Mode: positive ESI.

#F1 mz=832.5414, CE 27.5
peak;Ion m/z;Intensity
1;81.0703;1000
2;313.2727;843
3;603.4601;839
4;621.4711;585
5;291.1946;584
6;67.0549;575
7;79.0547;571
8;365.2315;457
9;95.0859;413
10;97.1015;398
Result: Fragments with one fitting formula: 97.1015 C7H13+, 95.0859 C7H11+, 81.0703 C6H9+, 79.0547 C6H7+, 67.0549 C5H7+.

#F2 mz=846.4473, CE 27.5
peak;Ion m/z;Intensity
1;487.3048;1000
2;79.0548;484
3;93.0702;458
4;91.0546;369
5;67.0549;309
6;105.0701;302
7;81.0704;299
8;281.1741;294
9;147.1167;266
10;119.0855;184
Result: Likely formula C41H64O17 ([M+NH4]+, ion C41H68NO17+). Estimated probability 0.81.
Peaks:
- m/z 487.3048 C29H43O6+
- m/z 281.1741 C16H25O4+
- m/z 147.1167 C11H15+
- m/z 119.0855 C9H11+
- m/z 105.0701 C8H9+
- m/z 93.0702 C7H9+
- m/z 91.0546 C7H7+
- m/z 81.0704 C6H9+
- m/z 79.0548 C6H7+
- m/z 67.0549 C5H7+

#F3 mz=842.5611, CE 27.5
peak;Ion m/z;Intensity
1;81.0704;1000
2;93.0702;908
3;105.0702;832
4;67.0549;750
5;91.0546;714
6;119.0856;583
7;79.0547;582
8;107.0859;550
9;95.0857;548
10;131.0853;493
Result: Fragments with one fitting formula: 131.0853 C10H11+, 119.0856 C9H11+, 107.0859 C8H11+, 105.0702 C8H9+, 95.0857 C7H11+, 93.0702 C7H9+, 91.0546 C7H7+, 81.0704 C6H9+, 79.0547 C6H7+, 67.0549 C5H7+.

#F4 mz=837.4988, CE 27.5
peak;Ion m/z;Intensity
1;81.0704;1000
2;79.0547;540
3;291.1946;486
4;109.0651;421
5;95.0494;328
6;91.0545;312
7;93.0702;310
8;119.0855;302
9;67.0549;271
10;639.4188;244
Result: Best ion formula, uncertain: C45H73O14+. Estimated probability 0.88.
Peaks:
- m/z 291.1946 C18H27O3+
- m/z 119.0855 C9H11+
- m/z 109.0651 C7H9O+
- m/z 95.0494 C6H7O+
- m/z 93.0702 C7H9+
- m/z 91.0545 C7H7+
- m/z 81.0704 C6H9+
- m/z 79.0547 C6H7+
- m/z 67.0549 C5H7+

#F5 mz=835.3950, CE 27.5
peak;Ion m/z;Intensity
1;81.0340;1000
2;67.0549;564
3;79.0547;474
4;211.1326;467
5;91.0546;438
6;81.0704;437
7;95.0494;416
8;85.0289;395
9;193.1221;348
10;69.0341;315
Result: Best ion formula, uncertain: C39H63O19+. Estimated probability 0.82.
Peaks:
- m/z 211.1326 C12H19O3+
- m/z 193.1221 C12H17O2+
- m/z 95.0494 C6H7O+
- m/z 91.0546 C7H7+
- m/z 85.0289 C4H5O2+
- m/z 81.0704 C6H9+
- m/z 81.0340 C5H5O+
- m/z 79.0547 C6H7+
- m/z 69.0341 C4H5O+
- m/z 67.0549 C5H7+

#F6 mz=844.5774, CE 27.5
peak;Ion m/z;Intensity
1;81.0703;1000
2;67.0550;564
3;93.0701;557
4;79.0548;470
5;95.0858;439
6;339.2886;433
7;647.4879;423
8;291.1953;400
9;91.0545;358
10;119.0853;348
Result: Fragments with one fitting formula: 119.0853 C9H11+, 95.0858 C7H11+, 93.0701 C7H9+, 91.0545 C7H7+, 81.0703 C6H9+, 79.0548 C6H7+, 67.0550 C5H7+.

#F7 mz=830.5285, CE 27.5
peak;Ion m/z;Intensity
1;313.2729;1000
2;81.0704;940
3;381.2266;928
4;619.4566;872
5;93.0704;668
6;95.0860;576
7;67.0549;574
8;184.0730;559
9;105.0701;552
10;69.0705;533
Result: Fragments with one fitting formula: 105.0701 C8H9+, 95.0860 C7H11+, 93.0704 C7H9+, 81.0704 C6H9+, 69.0705 C5H9+, 67.0549 C5H7+.

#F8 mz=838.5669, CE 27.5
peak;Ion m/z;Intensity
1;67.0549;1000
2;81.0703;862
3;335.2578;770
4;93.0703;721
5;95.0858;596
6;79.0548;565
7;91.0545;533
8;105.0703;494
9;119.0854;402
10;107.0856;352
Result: Fragments with one fitting formula: 119.0854 C9H11+, 107.0856 C8H11+, 105.0703 C8H9+, 95.0858 C7H11+, 93.0703 C7H9+, 91.0545 C7H7+, 81.0703 C6H9+, 79.0548 C6H7+, 67.0549 C5H7+.

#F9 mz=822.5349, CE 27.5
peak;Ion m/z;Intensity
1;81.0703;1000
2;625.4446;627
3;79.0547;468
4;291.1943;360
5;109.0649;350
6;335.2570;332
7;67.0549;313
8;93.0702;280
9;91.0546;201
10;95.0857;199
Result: Likely formula C45H72O12 ([M+NH4]+, ion C45H76NO12+). Estimated probability 0.72.
Peaks:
- m/z 625.4446 C39H61O6+ (C6H15NO6 lost)
- m/z 335.2570 C21H35O3+
- m/z 109.0649 C7H9O+
- m/z 95.0857 C7H11+
- m/z 93.0702 C7H9+
- m/z 91.0546 C7H7+
- m/z 81.0703 C6H9+
- m/z 79.0547 C6H7+
- m/z 67.0549 C5H7+

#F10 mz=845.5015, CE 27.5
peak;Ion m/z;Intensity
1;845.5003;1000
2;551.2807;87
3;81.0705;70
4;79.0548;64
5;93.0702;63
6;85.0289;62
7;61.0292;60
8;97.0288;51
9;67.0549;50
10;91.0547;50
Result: Fragments with one fitting formula: 97.0288 C5H5O2+, 93.0702 C7H9+, 91.0547 C7H7+, 85.0289 C4H5O2+, 81.0705 C6H9+, 79.0548 C6H7+, 67.0549 C5H7+, 61.0292 C2H5O2+.

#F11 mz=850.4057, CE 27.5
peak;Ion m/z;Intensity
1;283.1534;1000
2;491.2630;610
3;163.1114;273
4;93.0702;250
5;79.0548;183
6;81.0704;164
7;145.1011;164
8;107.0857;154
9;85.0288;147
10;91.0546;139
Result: Likely formula C39H60O19 ([M+NH4]+, ion C39H64NO19+). Estimated probability 0.81.
Peaks:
- m/z 491.2630 C27H39O8+
- m/z 283.1534 C15H23O5+
- m/z 163.1114 C11H15O+
- m/z 145.1011 C11H13+
- m/z 107.0857 C8H11+
- m/z 93.0702 C7H9+
- m/z 91.0546 C7H7+
- m/z 85.0288 C4H5O2+
- m/z 81.0704 C6H9+
- m/z 79.0548 C6H7+

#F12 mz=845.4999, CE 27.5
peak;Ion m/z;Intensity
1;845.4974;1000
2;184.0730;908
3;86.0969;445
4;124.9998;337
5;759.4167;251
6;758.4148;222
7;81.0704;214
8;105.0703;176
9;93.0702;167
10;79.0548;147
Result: Fragments with one fitting formula: 105.0703 C8H9+, 93.0702 C7H9+, 86.0969 C5H12N+, 81.0704 C6H9+, 79.0548 C6H7+.

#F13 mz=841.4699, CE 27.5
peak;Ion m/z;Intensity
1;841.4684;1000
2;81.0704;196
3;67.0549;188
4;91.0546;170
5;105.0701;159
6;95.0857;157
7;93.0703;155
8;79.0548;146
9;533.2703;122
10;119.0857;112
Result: Fragments with one fitting formula: 119.0857 C9H11+, 105.0701 C8H9+, 95.0857 C7H11+, 93.0703 C7H9+, 91.0546 C7H7+, 81.0704 C6H9+, 79.0548 C6H7+, 67.0549 C5H7+.

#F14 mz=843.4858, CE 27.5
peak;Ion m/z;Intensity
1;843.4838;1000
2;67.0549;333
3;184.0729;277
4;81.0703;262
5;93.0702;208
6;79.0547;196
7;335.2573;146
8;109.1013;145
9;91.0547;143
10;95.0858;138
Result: Fragments with one fitting formula: 109.1013 C8H13+, 95.0858 C7H11+, 93.0702 C7H9+, 91.0547 C7H7+, 81.0703 C6H9+, 79.0547 C6H7+, 67.0549 C5H7+.

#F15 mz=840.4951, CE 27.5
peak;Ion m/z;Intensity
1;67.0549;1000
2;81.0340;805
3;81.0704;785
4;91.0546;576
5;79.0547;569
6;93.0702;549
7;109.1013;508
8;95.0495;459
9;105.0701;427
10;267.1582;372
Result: Fragments with one fitting formula: 109.1013 C8H13+, 105.0701 C8H9+, 95.0495 C6H7O+, 93.0702 C7H9+, 91.0546 C7H7+, 81.0704 C6H9+, 81.0340 C5H5O+, 79.0547 C6H7+, 67.0549 C5H7+.

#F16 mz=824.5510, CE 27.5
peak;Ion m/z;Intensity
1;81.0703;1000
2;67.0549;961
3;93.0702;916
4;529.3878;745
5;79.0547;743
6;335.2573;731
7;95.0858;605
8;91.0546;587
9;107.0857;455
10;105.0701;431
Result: Fragments with one fitting formula: 107.0857 C8H11+, 105.0701 C8H9+, 95.0858 C7H11+, 93.0702 C7H9+, 91.0546 C7H7+, 81.0703 C6H9+, 79.0547 C6H7+, 67.0549 C5H7+.

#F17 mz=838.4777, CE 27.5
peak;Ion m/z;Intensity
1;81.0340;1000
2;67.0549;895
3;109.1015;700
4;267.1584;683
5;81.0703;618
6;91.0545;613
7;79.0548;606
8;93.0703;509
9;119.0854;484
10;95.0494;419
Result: Fragments with one fitting formula: 119.0854 C9H11+, 109.1015 C8H13+, 95.0494 C6H7O+, 93.0703 C7H9+, 91.0545 C7H7+, 81.0703 C6H9+, 81.0340 C5H5O+, 79.0548 C6H7+, 67.0549 C5H7+.

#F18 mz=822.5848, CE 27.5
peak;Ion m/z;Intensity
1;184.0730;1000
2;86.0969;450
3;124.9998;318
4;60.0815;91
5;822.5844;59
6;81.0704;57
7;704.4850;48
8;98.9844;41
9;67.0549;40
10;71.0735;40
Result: Fragments with one fitting formula: 86.0969 C5H12N+, 81.0704 C6H9+, 60.0815 C3H10N+.

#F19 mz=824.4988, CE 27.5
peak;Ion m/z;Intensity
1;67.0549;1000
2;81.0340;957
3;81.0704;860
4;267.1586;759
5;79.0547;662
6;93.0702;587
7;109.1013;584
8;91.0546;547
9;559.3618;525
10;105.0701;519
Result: Fragments with one fitting formula: 109.1013 C8H13+, 105.0701 C8H9+, 93.0702 C7H9+, 91.0546 C7H7+, 81.0704 C6H9+, 81.0340 C5H5O+, 79.0547 C6H7+, 67.0549 C5H7+.

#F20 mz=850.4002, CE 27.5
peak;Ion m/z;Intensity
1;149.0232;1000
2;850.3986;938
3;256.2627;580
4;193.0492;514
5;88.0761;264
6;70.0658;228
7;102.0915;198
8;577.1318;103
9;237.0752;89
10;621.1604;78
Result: Fragments with one fitting formula: 102.0915 C5H12NO+, 88.0761 C4H10NO+, 70.0658 C4H8N+.

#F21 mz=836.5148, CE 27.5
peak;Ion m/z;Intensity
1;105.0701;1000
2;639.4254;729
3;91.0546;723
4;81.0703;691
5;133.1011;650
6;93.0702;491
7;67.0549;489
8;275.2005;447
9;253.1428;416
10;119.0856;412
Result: Likely formula C45H70O13 ([M+NH4]+, ion C45H74NO13+). Estimated probability 0.87.
Peaks:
- m/z 639.4254 C39H59O7+ (C6H15NO6 lost)
- m/z 275.2005 C18H27O2+
- m/z 253.1428 C14H21O4+
- m/z 133.1011 C10H13+
- m/z 119.0856 C9H11+
- m/z 105.0701 C8H9+
- m/z 93.0702 C7H9+
- m/z 91.0546 C7H7+
- m/z 81.0703 C6H9+
- m/z 67.0549 C5H7+

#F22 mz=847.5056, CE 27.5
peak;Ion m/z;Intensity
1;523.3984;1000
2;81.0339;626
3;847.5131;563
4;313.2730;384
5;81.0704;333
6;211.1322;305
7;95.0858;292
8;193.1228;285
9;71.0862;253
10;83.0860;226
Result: Losses from the precursor: C12H20O10 to 523.3984. Fragments with one fitting formula: 95.0858 C7H11+, 83.0860 C6H11+, 81.0704 C6H9+, 81.0339 C5H5O+, 71.0862 C5H11+.

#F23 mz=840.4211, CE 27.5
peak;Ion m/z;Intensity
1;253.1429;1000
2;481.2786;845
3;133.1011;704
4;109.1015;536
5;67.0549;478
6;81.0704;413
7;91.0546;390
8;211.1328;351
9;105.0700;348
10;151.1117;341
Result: Fragments with one fitting formula: 151.1117 C10H15O+, 133.1011 C10H13+, 109.1015 C8H13+, 105.0700 C8H9+, 91.0546 C7H7+, 81.0704 C6H9+, 67.0549 C5H7+. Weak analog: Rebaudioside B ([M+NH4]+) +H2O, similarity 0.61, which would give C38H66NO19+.

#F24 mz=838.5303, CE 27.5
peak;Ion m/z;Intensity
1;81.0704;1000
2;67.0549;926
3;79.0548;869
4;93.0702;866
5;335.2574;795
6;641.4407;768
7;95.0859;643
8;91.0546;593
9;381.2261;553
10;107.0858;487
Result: Fragments with one fitting formula: 107.0858 C8H11+, 95.0859 C7H11+, 93.0702 C7H9+, 91.0546 C7H7+, 81.0704 C6H9+, 79.0548 C6H7+, 67.0549 C5H7+. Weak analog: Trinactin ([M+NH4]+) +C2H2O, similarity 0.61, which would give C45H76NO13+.

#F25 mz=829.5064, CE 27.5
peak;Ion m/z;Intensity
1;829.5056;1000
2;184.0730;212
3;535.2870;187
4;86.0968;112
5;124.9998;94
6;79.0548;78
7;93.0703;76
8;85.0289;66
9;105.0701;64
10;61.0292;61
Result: Fragments with one fitting formula: 105.0701 C8H9+, 93.0703 C7H9+, 86.0968 C5H12N+, 85.0289 C4H5O2+, 79.0548 C6H7+, 61.0292 C2H5O2+.

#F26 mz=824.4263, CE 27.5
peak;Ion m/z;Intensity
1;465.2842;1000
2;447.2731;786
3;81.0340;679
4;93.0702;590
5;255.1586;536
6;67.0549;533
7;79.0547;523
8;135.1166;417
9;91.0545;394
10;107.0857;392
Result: Likely formula C38H62O18 ([M+NH4]+, ion C38H66NO18+). Estimated probability 0.86.
Peaks:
- m/z 465.2842 C26H41O7+
- m/z 447.2731 C26H39O6+
- m/z 255.1586 C14H23O4+
- m/z 135.1166 C10H15+
- m/z 107.0857 C8H11+
- m/z 93.0702 C7H9+
- m/z 91.0545 C7H7+
- m/z 81.0340 C5H5O+
- m/z 79.0547 C6H7+
- m/z 67.0549 C5H7+

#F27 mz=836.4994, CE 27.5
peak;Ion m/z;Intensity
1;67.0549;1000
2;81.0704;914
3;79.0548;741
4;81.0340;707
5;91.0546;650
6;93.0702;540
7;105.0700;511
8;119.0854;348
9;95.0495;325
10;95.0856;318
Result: Best ion formula, uncertain: C41H74NO16+. Estimated probability 0.69.
Peaks:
- m/z 119.0854 C9H11+
- m/z 105.0700 C8H9+
- m/z 95.0856 C7H11+
- m/z 95.0495 C6H7O+
- m/z 93.0702 C7H9+
- m/z 91.0546 C7H7+
- m/z 81.0704 C6H9+
- m/z 81.0340 C5H5O+
- m/z 79.0548 C6H7+
- m/z 67.0549 C5H7+

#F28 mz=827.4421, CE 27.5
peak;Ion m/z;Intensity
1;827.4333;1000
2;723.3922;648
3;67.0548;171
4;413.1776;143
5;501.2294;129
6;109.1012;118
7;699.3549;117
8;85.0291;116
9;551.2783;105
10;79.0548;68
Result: Fragments with one fitting formula: 109.1012 C8H13+, 85.0291 C4H5O2+, 79.0548 C6H7+, 67.0548 C5H7+.

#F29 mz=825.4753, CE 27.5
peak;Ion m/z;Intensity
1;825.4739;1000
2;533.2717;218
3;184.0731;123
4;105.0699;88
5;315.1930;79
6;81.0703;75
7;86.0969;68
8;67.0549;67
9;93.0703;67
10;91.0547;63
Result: Fragments with one fitting formula: 105.0699 C8H9+, 93.0703 C7H9+, 91.0547 C7H7+, 86.0969 C5H12N+, 81.0703 C6H9+, 67.0549 C5H7+.

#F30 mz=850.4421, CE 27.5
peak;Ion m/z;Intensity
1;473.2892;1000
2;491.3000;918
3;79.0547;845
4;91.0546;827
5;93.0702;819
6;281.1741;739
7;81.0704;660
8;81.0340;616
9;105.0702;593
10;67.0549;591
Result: Likely formula C40H64O18 ([M+NH4]+, ion C40H68NO18+). Estimated probability 0.85.
Peaks:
- m/z 491.3000 C28H43O7+
- m/z 473.2892 C28H41O6+
- m/z 281.1741 C16H25O4+
- m/z 105.0702 C8H9+
- m/z 93.0702 C7H9+
- m/z 91.0546 C7H7+
- m/z 81.0704 C6H9+
- m/z 81.0340 C5H5O+
- m/z 79.0547 C6H7+
- m/z 67.0549 C5H7+

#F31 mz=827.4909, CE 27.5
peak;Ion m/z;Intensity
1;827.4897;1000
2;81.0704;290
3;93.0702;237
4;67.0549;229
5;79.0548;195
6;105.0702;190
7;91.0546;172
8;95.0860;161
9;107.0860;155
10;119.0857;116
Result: Likely formula C45H72O12 ([M+Na]+, ion C45H72NaO12+). Estimated probability 0.75.
Peaks:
- m/z 827.4897 precursor
- m/z 119.0857 C9H11+
- m/z 107.0860 C8H11+
- m/z 105.0702 C8H9+
- m/z 95.0860 C7H11+
- m/z 93.0702 C7H9+
- m/z 91.0546 C7H7+
- m/z 81.0704 C6H9+
- m/z 79.0548 C6H7+
- m/z 67.0549 C5H7+

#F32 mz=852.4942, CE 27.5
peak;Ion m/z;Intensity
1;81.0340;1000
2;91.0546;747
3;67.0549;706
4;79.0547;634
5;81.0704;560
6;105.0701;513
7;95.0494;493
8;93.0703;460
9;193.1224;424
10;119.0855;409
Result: Fragments with one fitting formula: 119.0855 C9H11+, 105.0701 C8H9+, 95.0494 C6H7O+, 93.0703 C7H9+, 91.0546 C7H7+, 81.0704 C6H9+, 81.0340 C5H5O+, 79.0547 C6H7+, 67.0549 C5H7+.

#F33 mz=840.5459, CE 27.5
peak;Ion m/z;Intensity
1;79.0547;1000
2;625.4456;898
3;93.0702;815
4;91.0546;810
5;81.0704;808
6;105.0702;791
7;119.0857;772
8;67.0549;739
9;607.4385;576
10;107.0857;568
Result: Fragments with one fitting formula: 119.0857 C9H11+, 107.0857 C8H11+, 105.0702 C8H9+, 93.0702 C7H9+, 91.0546 C7H7+, 81.0704 C6H9+, 79.0547 C6H7+, 67.0549 C5H7+.

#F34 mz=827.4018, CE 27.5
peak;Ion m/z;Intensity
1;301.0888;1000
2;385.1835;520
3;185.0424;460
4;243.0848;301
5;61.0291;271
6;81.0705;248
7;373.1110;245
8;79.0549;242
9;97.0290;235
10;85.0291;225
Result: Best ion formula, uncertain: C39H64NaO17+. Estimated probability 0.63.
Peaks:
- m/z 385.1835 C17H30NaO8+
- m/z 373.1110 C14H22NaO10+
- m/z 301.0888 C11H18NaO8+
- m/z 243.0848 C9H16NaO6+
- m/z 185.0424 C6H10NaO5+
- m/z 97.0290 C5H5O2+
- m/z 85.0291 C4H5O2+
- m/z 81.0705 C6H9+
- m/z 79.0549 C6H7+
- m/z 61.0291 C2H5O2+

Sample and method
Source given for the study: Cercis glabra
Instrument: Q Exactive
Project: Reference metabolome of Cercis glabra, several tissues, redundant spectra removed
